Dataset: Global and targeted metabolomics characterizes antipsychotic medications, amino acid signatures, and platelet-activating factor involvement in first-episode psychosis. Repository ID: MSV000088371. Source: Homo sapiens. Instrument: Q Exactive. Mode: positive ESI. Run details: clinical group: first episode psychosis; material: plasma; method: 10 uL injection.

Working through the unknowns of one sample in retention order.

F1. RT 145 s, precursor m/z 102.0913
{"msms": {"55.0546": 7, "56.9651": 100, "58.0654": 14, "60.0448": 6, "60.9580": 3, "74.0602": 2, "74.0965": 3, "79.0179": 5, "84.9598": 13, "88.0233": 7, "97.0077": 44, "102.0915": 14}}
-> Best ion formula, uncertain: C5H12NO+. Some main peaks are unassigned, so the spectrum may be mixed.

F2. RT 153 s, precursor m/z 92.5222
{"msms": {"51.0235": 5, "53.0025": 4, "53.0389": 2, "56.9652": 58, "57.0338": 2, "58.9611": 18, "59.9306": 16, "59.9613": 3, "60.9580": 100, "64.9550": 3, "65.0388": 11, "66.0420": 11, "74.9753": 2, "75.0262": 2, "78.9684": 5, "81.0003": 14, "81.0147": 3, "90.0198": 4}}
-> Formula: undetermined. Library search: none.

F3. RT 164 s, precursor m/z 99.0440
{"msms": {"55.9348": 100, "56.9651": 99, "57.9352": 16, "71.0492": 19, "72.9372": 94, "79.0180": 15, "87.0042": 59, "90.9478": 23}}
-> Best ion formula, uncertain: C5H7O2+. This ion alone may not settle the call. Some main peaks are unassigned, so the spectrum may be mixed.

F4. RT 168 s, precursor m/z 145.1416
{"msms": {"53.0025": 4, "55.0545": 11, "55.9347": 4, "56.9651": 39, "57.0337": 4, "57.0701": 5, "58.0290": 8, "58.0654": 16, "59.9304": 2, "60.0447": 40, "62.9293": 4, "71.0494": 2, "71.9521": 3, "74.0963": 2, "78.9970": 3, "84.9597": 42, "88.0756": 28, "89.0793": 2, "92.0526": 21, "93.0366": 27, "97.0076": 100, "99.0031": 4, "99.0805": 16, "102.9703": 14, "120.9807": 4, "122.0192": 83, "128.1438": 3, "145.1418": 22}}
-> Formula: undetermined. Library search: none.

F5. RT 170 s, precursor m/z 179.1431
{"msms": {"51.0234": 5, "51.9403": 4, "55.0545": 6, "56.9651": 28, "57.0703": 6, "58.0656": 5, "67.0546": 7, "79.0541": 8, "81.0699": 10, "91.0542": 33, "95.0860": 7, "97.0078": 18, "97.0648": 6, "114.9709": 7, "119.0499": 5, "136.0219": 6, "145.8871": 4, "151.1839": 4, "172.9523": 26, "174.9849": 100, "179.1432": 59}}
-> Best ion formula, uncertain: C12H19O+. Some main peaks are unassigned, so the spectrum may be mixed.

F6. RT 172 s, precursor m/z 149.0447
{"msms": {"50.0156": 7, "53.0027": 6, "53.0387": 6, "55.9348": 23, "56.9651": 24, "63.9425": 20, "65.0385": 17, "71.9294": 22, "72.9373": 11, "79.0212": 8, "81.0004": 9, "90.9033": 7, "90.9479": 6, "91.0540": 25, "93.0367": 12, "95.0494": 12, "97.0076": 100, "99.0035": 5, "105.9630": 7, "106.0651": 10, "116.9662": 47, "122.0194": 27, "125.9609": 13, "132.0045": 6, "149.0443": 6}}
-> Low-mass fragments fit 95.0494 C6H7O+. Formula: undetermined. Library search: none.

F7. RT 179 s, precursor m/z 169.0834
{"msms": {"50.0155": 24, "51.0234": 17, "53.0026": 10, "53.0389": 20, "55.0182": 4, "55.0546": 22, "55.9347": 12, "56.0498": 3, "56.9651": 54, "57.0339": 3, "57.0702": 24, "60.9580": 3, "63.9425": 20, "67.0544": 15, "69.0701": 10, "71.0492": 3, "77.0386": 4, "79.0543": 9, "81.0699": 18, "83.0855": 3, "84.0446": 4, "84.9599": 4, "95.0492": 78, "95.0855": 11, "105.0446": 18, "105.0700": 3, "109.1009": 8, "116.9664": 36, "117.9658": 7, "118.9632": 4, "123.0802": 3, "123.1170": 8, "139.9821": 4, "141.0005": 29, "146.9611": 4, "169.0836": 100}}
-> Low-mass fragments fit 69.0701 C5H9+, 57.0702 C4H9+, 55.0546 C4H7+. Formula: undetermined. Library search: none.

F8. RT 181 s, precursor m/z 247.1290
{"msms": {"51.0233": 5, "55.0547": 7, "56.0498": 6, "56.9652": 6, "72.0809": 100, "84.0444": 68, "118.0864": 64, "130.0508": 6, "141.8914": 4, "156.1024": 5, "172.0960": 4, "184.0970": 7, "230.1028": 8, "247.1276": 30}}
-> [M+H]+ of C10H18N2O5, probably gamma-glutamylvaline, CC(C)C(NC(=O)CCC(N)C(=O)O)C(=O)O. Class: Carboxylic acids and derivatives. (p = 0.71).
Annotated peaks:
  51.0233 C4H3+
  55.0547 C4H7+
  56.0498 C3H6N+
  72.0809 C4H10N+ valine immonium
  84.0444 C4H6NO+
  118.0864 C5H12NO2+ (piece *NC(C(=O)O)C(C)C)
  130.0508 C5H8NO3+ (piece *C(=O)CCC(N)C(=O)O)
  156.1024 C8H14NO2+ (loss of C2H5NO3)
  172.0960 C8H14NO3+ (piece *CCC(=O)NC(C(=O)O)C(C)C)
  184.0970 C9H14NO3+ (loss of CH5NO2)
  230.1028 C10H16NO5+ (loss of NH3)
  247.1276 C10H19N2O5+ (precursor)
Structure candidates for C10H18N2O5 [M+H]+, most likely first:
  gamma-glutamylvaline, CC(C)C(NC(=O)CCC(N)C(=O)O)C(=O)O: 0.71
  2-amino-5-[[(1S)-1-carboxybutyl]amino]-5-oxopentanoic acid, CCCC(NC(=O)CCC(N)C(=O)O)C(=O)O: 0.04
  other: 0.25

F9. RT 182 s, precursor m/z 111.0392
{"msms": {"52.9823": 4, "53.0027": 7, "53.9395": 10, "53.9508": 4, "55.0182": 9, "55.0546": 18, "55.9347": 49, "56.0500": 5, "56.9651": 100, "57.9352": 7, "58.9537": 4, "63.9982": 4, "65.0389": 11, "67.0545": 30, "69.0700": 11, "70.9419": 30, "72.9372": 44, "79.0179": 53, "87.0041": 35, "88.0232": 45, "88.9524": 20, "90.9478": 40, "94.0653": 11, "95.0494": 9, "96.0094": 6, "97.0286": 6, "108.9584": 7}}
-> Formula: undetermined. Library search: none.

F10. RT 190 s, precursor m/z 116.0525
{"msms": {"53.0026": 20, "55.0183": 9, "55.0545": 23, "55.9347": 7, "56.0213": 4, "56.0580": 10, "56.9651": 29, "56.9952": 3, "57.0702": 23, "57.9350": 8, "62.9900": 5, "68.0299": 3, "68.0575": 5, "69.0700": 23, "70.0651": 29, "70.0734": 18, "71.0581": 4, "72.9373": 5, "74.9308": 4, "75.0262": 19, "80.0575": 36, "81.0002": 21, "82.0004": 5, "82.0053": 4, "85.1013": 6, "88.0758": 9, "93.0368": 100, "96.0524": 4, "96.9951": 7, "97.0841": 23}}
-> Best ion formula, uncertain: C5H10NS+. The call may need more than this one scan.

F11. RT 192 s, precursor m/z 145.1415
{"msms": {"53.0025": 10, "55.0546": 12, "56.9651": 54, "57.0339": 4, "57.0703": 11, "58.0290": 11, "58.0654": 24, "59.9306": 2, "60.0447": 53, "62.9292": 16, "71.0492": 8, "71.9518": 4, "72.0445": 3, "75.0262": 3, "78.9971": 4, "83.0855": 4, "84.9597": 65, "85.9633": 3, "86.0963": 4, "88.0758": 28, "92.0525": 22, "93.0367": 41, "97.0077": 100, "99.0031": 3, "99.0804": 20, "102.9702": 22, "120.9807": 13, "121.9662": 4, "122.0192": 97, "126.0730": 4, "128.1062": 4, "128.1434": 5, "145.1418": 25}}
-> Formula: undetermined. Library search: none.

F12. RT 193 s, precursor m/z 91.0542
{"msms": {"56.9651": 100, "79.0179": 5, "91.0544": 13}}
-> Best ion formula, uncertain: C7H7+. May be an in-source fragment. Some main peaks are unassigned, so the spectrum may be mixed.

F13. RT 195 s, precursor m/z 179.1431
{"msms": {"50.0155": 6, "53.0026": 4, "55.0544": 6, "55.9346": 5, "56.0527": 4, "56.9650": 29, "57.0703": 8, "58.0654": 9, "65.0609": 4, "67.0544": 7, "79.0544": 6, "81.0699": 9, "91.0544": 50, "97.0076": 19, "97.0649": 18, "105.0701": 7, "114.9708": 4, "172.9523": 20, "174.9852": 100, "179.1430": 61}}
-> Best ion formula, uncertain: C12H19O+. Some main peaks are unassigned, so the spectrum may be mixed.

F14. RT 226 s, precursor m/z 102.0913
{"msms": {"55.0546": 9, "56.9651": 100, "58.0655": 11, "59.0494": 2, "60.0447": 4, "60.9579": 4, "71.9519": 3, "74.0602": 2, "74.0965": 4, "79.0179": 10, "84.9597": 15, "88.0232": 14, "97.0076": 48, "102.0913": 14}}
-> Best ion formula, uncertain: C5H12NO+. Some main peaks are unassigned, so the spectrum may be mixed.

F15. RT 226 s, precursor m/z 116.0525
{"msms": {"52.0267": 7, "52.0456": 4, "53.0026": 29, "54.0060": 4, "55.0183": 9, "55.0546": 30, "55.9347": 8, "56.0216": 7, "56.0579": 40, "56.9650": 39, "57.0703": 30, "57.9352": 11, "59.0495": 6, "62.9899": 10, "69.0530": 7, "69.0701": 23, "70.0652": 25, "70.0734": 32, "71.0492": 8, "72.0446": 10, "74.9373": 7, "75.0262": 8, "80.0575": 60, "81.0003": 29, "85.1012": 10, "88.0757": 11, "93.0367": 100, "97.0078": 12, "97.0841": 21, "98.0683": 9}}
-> Best ion formula, uncertain: C5H10NS+. The call may need more than this one scan.
